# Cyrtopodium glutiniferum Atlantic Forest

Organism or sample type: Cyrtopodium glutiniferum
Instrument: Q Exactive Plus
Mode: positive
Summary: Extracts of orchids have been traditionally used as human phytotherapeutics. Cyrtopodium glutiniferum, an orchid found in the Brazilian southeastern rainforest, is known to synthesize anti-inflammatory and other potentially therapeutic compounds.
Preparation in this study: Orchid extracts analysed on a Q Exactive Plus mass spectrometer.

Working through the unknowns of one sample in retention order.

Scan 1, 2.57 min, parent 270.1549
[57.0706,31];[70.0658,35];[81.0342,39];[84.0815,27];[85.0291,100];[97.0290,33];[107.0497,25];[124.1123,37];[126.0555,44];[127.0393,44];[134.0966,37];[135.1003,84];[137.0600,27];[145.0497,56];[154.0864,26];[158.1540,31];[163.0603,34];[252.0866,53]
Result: Best ion formula, uncertain: C10H24NO7+. Another ion of the same compound would help confirm this. (p = 0.88)

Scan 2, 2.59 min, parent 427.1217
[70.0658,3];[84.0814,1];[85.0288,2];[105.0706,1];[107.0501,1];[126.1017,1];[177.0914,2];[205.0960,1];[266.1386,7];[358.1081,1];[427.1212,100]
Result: Fragments with one fitting formula: 105.0706 C8H9+, 85.0288 C4H5O2+, 70.0658 C4H8N+. No formula scored well. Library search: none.

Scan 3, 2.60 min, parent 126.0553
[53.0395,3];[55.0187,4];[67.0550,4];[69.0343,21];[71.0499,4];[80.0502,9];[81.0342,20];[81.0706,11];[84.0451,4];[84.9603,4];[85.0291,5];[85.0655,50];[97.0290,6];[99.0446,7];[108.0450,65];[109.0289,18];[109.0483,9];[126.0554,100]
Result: Mass differences fit NH3 to 109.0289, H2O to 108.0450, CH3NO to 81.0342, CH2O2 to 80.0502. Best ion formula, uncertain: C6H8NO2+. Another ion of the same compound would help confirm this. (p = 0.86)

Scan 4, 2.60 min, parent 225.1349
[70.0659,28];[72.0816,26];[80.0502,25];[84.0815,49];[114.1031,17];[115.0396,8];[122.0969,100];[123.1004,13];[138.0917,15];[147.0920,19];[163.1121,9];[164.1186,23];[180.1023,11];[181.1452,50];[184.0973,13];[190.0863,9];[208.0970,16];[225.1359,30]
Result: Mass differences fit CO2 to 181.1452. Best ion formula, uncertain: C10H17N4O2+. This spectrum alone may not be enough to confirm it. (p = 0.82)

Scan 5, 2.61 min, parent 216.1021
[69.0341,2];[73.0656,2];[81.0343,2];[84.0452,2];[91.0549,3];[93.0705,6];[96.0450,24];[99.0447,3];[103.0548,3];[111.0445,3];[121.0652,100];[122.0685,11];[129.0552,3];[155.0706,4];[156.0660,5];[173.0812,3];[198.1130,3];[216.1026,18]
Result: Assigned ions: 121.0652 C8H9O+, 96.0450 C5H6NO+, 93.0705 C7H9+. Ion C13H14NO2+, likely [M+H]+ of C13H13NO2; structure open. (p = 0.77)

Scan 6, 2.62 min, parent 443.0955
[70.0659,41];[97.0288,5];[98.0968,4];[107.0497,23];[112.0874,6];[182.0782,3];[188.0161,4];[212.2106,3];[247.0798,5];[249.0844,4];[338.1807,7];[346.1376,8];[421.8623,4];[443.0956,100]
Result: Fragments with one fitting formula: 112.0874 C5H10N3+, 107.0497 C7H7O+, 70.0659 C4H8N+. No formula scored well. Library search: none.

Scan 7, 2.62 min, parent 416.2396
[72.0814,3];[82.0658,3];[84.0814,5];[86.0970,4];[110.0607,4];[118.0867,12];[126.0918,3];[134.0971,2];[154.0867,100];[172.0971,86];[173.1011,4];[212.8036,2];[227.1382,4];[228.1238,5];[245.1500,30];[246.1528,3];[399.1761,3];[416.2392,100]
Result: Formula candidates: C19H34N3O7+ (79% of fragment height). If right, neutral C19H33N3O7, [M+H]+. Assuming C19H34N3O7+: peaks explained: 245.1500 C11H21N2O4+, 172.0971 C8H14NO3+, 154.0867 C8H12NO2+, 118.0867 C5H12NO2+. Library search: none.

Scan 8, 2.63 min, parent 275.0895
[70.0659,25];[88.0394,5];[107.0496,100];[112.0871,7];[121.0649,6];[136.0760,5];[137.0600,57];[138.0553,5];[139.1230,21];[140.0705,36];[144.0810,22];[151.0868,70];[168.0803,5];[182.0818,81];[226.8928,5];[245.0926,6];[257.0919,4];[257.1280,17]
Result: Fragments with one fitting formula: 151.0868 C8H11N2O+, 144.0810 C10H10N+, 107.0496 C7H7O+. No formula scored well. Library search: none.
